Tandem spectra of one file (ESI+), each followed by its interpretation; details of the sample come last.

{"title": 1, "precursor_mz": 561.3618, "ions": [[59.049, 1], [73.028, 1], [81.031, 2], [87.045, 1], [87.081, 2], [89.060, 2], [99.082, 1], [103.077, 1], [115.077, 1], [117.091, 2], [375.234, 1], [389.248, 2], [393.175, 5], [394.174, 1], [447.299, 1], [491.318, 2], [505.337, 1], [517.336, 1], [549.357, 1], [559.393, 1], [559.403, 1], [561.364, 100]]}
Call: Fragments with one fitting formula: 117.091 C6H13O2+, 89.060 C4H9O2+, 87.081 C5H11O+, 87.045 C4H7O2+, 73.028 C3H5O2+, 59.049 C3H7O+. Observed at 34.0 min.

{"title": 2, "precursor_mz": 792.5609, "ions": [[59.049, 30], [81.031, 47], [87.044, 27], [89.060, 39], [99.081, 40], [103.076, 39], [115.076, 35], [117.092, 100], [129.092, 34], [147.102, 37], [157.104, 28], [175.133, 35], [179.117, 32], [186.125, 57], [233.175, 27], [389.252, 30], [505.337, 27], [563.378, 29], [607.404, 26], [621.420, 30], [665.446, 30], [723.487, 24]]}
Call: Fragments with one fitting formula: 147.102 C7H15O3+, 129.092 C7H13O2+, 117.092 C6H13O2+, 115.076 C6H11O2+, 103.076 C5H11O2+, 99.081 C6H11O+, 89.060 C4H9O2+, 87.044 C4H7O2+, 59.049 C3H7O+. Observed at 34.6 min.

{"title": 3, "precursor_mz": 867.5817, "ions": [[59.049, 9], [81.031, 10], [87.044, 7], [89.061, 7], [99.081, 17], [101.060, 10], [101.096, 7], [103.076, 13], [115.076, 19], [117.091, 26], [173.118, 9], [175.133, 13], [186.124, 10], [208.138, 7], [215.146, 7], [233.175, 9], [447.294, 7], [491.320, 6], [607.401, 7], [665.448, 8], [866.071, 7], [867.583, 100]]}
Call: Fragments with one fitting formula: 173.118 C9H17O3+, 117.091 C6H13O2+, 115.076 C6H11O2+, 103.076 C5H11O2+, 101.096 C6H13O+, 101.060 C5H9O2+, 99.081 C6H11O+, 87.044 C4H7O2+, 59.049 C3H7O+. Observed at 34.2 min.

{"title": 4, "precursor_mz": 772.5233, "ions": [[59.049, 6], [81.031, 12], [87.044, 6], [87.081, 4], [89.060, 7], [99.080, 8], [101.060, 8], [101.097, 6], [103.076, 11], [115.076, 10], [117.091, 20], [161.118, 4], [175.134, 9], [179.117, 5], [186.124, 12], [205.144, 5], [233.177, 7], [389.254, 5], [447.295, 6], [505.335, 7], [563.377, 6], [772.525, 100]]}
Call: Fragments with one fitting formula: 161.118 C8H17O3+, 117.091 C6H13O2+, 115.076 C6H11O2+, 103.076 C5H11O2+, 101.060 C5H9O2+, 99.080 C6H11O+, 89.060 C4H9O2+, 87.081 C5H11O+, 87.044 C4H7O2+, 59.049 C3H7O+. Observed at 35.0 min.

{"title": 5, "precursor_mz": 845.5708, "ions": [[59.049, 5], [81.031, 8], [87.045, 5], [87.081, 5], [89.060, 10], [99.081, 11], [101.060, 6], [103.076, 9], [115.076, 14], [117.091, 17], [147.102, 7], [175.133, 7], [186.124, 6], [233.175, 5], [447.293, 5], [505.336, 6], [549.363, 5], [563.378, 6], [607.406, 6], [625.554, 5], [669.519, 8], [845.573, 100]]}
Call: Fragments with one fitting formula: 147.102 C7H15O3+, 117.091 C6H13O2+, 115.076 C6H11O2+, 103.076 C5H11O2+, 101.060 C5H9O2+, 99.081 C6H11O+, 89.060 C4H9O2+, 87.081 C5H11O+, 59.049 C3H7O+. Observed at 35.0 min.

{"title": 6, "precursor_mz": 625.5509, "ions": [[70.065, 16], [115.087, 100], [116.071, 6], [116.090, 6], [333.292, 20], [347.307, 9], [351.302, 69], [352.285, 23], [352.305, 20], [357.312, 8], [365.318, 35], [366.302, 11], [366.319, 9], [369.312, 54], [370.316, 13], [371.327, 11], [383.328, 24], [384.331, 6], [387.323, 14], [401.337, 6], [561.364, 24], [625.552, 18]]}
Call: [M+H]+ of C37H72N2O5; a weak lead is 5-amino-2-(9-undecanoyloxyhenicosanoylamino)pentanoic acid, CCCCCCCCCCCCC(CCCCCCCC(=O)NC(CCCN)C(=O)O)OC(=O)CCCCCCCCCC or something close to it. Class: Carboxylic acids and derivatives. Observed at 34.1 min.
Peak assignments: 70.065 C4H8N+; 115.087 C5H11N2O+; 116.071 C5H10NO2+; 333.292 C21H37N2O+; 351.302 C21H39N2O2+; 352.285 C21H38NO3+; 357.312 C20H41N2O3+; 365.318 C22H41N2O2+; 366.302 C22H40NO3+; 369.312 C21H41N2O3+; 371.327 C21H43N2O3+; 383.328 C22H43N2O3+; 387.323 C21H43N2O4+; 401.337 C22H45N2O4+; 625.552 precursor

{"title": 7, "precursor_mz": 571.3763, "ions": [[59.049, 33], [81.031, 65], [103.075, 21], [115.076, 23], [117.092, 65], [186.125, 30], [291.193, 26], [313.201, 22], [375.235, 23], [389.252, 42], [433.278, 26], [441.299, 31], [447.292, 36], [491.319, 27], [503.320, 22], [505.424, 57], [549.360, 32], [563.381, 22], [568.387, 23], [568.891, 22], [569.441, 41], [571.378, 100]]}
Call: Fragments with one fitting formula: 117.092 C6H13O2+, 115.076 C6H11O2+, 103.075 C5H11O2+, 59.049 C3H7O+. Observed at 35.3 min.

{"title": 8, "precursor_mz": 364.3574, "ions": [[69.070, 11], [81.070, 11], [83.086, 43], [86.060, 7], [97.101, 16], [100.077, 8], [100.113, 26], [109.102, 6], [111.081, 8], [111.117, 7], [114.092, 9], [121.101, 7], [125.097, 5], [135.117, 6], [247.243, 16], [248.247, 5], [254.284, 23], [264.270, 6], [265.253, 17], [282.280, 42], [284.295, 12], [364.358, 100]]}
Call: Tentative composition C24H46NO+. Observed at 34.7 min.
Peak assignments: 69.070 C5H9+; 81.070 C6H9+; 83.086 C6H11+; 86.060 C4H8NO+; 97.101 C7H13+; 100.077 C5H10NO+; 100.113 C6H14N+; 109.102 C8H13+; 111.081 C7H11O+; 111.117 C8H15+; 114.092 C6H12NO+; 121.101 C9H13+; 125.097 C8H13O+; 135.117 C10H15+; 247.243 C18H31+; 254.284 C17H36N+; 265.253 C18H33O+ (loss of C6H13N); 282.280 C18H36NO+ (loss of C6H10); 284.295 C18H38NO+ (loss of C6H8); 364.358 precursor

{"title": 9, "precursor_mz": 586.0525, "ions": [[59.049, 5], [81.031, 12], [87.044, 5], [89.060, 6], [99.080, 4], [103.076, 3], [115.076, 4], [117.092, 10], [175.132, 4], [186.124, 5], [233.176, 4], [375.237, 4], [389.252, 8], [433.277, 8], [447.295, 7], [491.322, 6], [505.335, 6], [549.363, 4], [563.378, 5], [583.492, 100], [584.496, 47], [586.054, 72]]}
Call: Fragments with one fitting formula: 117.092 C6H13O2+, 89.060 C4H9O2+. Observed at 34.9 min.

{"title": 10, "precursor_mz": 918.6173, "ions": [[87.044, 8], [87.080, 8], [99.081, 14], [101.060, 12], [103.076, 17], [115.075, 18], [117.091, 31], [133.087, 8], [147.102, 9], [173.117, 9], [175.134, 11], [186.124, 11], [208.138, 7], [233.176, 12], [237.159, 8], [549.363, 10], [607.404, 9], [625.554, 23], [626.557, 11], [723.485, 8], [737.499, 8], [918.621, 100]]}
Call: Fragments with one fitting formula: 147.102 C7H15O3+, 133.087 C6H13O3+, 117.091 C6H13O2+, 115.075 C6H11O2+, 103.076 C5H11O2+, 101.060 C5H9O2+, 99.081 C6H11O+, 87.080 C5H11O+, 87.044 C4H7O2+. Observed at 35.0 min.

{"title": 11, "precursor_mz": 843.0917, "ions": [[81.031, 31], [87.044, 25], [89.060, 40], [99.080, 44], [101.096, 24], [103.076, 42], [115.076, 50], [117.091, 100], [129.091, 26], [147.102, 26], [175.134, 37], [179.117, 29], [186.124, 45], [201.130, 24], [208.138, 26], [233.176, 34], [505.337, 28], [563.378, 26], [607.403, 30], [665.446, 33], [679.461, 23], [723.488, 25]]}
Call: Fragments with one fitting formula: 147.102 C7H15O3+, 129.091 C7H13O2+, 117.091 C6H13O2+, 115.076 C6H11O2+, 103.076 C5H11O2+, 101.096 C6H13O+, 99.080 C6H11O+, 89.060 C4H9O2+, 87.044 C4H7O2+. Observed at 35.2 min.

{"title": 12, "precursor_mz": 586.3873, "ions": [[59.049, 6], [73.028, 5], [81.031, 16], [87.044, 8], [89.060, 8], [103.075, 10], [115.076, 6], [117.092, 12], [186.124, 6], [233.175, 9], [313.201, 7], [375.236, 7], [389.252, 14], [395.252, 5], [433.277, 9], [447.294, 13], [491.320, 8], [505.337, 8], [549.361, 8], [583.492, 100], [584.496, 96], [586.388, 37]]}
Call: Fragments with one fitting formula: 117.092 C6H13O2+, 115.076 C6H11O2+, 103.075 C5H11O2+, 89.060 C4H9O2+, 87.044 C4H7O2+, 73.028 C3H5O2+, 59.049 C3H7O+. Observed at 34.7 min.

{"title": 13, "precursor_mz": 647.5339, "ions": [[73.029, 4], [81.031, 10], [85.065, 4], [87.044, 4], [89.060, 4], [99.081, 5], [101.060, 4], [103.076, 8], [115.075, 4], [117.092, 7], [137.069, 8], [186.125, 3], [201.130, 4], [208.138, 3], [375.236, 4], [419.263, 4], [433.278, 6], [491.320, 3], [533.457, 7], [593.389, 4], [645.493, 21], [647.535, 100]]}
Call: Fragments with one fitting formula: 117.092 C6H13O2+, 115.075 C6H11O2+, 103.076 C5H11O2+, 101.060 C5H9O2+, 99.081 C6H11O+, 89.060 C4H9O2+, 87.044 C4H7O2+, 85.065 C5H9O+, 73.029 C3H5O2+. Observed at 34.4 min.

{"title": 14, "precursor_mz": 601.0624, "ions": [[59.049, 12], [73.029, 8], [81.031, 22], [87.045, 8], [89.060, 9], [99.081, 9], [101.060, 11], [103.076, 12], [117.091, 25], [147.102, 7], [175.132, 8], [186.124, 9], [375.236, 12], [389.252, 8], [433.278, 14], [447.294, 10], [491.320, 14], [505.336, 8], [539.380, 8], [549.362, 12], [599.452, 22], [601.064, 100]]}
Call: Fragments with one fitting formula: 147.102 C7H15O3+, 117.091 C6H13O2+, 103.076 C5H11O2+, 101.060 C5H9O2+, 99.081 C6H11O+, 89.060 C4H9O2+, 87.045 C4H7O2+, 73.029 C3H5O2+, 59.049 C3H7O+. Observed at 34.1 min.

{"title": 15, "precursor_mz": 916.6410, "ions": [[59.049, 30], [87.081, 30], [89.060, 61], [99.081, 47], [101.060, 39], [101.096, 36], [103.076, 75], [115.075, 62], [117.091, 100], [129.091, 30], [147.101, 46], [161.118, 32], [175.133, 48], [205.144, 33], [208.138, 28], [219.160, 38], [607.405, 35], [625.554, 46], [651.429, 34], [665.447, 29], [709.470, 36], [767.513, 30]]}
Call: Fragments with one fitting formula: 161.118 C8H17O3+, 147.101 C7H15O3+, 129.091 C7H13O2+, 117.091 C6H13O2+, 115.075 C6H11O2+, 103.076 C5H11O2+, 101.096 C6H13O+, 101.060 C5H9O2+, 99.081 C6H11O+, 89.060 C4H9O2+, 87.081 C5H11O+, 59.049 C3H7O+. Observed at 35.4 min.

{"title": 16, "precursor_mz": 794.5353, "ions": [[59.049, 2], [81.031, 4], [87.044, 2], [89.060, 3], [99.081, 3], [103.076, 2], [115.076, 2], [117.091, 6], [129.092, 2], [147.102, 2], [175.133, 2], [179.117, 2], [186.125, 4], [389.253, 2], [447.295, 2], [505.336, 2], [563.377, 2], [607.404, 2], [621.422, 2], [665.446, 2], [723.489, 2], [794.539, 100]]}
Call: Fragments with one fitting formula: 147.102 C7H15O3+, 129.092 C7H13O2+, 117.091 C6H13O2+, 115.076 C6H11O2+, 103.076 C5H11O2+, 99.081 C6H11O+, 89.060 C4H9O2+, 87.044 C4H7O2+, 59.049 C3H7O+. Observed at 34.8 min.

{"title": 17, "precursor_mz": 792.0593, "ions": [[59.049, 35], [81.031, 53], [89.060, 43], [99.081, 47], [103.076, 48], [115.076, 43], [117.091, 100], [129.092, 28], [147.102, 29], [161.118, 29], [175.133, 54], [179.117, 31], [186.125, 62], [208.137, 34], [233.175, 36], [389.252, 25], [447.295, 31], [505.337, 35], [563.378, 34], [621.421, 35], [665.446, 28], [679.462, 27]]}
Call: Fragments with one fitting formula: 161.118 C8H17O3+, 147.102 C7H15O3+, 129.092 C7H13O2+, 117.091 C6H13O2+, 115.076 C6H11O2+, 103.076 C5H11O2+, 99.081 C6H11O+, 89.060 C4H9O2+, 59.049 C3H7O+. Observed at 34.6 min.

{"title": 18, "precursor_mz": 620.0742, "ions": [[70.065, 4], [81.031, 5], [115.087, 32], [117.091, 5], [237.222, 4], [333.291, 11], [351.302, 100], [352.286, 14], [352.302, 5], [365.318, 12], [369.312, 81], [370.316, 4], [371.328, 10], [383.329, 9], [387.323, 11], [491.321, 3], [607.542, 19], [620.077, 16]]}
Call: Fragments with one fitting formula: 117.091 C6H13O2+, 115.087 C5H11N2O+. Observed at 35.2 min.

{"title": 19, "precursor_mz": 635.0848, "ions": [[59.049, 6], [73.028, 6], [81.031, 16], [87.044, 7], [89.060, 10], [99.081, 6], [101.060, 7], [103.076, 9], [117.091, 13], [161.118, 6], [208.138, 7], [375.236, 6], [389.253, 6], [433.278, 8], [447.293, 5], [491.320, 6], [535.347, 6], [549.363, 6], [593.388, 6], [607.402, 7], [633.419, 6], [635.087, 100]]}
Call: Formula candidates: C25H24NaO18+ (49% of fragment height). Fragments with one fitting formula: 117.091 C6H13O2+, 103.076 C5H11O2+, 101.060 C5H9O2+, 99.081 C6H11O+, 89.060 C4H9O2+, 87.044 C4H7O2+, 73.028 C3H5O2+, 59.049 C3H7O+. Observed at 34.9 min.

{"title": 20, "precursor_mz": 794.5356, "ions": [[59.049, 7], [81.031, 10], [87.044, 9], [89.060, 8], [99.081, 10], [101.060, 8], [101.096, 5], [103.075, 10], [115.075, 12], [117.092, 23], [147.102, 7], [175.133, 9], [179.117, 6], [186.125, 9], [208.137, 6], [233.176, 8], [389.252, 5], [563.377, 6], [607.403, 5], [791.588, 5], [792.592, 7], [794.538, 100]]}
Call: Fragments with one fitting formula: 147.102 C7H15O3+, 117.092 C6H13O2+, 115.075 C6H11O2+, 103.075 C5H11O2+, 101.096 C6H13O+, 101.060 C5H9O2+, 99.081 C6H11O+, 89.060 C4H9O2+, 87.044 C4H7O2+, 59.049 C3H7O+. Observed at 34.2 min.

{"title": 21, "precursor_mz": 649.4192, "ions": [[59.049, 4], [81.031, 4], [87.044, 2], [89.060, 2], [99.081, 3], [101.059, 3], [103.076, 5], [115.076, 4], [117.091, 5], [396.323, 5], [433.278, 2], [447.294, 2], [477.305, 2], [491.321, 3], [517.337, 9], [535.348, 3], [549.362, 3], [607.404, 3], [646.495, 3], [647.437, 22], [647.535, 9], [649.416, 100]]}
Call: Fragments with one fitting formula: 117.091 C6H13O2+, 103.076 C5H11O2+, 101.059 C5H9O2+, 99.081 C6H11O+, 89.060 C4H9O2+, 87.044 C4H7O2+, 59.049 C3H7O+. Observed at 33.9 min.

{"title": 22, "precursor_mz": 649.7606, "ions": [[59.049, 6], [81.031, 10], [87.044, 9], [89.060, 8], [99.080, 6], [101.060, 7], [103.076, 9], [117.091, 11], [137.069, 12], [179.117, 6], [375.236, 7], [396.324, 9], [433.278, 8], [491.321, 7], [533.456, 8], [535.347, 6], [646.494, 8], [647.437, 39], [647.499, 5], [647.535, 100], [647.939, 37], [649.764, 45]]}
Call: Fragments with one fitting formula: 117.091 C6H13O2+, 103.076 C5H11O2+, 101.060 C5H9O2+, 99.080 C6H11O+, 89.060 C4H9O2+, 87.044 C4H7O2+, 59.049 C3H7O+. Observed at 34.3 min.

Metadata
Organism: Streptomyces
Instrument: maXis
Preparation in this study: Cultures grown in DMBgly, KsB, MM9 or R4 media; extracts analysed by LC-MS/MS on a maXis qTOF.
Study design: Paired omics dataset of Pseudomonas, Streptomyces and Nocardia strains grown in different media, with medium controls and blanks. Metabolites were profiled by LC-MS for molecular networking.
Strain: SW4
Medium: R4
Dataset: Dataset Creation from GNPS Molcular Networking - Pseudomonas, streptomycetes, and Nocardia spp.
